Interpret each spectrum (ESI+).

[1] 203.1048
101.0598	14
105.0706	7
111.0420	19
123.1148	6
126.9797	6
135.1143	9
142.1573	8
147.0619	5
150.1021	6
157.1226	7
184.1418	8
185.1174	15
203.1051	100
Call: Tentative composition C11H16NaO2+. This ion alone may not settle the call. Retention time: 178 s.

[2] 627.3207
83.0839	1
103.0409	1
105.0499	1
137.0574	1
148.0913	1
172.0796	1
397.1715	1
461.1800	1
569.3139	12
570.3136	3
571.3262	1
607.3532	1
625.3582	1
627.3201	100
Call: No annotation. Retention time: 148 s.

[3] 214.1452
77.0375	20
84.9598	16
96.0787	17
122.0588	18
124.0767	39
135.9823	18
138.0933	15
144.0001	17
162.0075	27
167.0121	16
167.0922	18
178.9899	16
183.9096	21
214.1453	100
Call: Small ions: 124.0767 C7H10NO+. Retention time: 73 s.

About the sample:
Species: Homo sapiens
Acquired on: maXis
Sample: material: feces (swab extract); method: RP C18 LC-MS/MS positive, maXis qTOF; extract: 90% ethanol
Data set: AMG 500 antibiotics 09222016
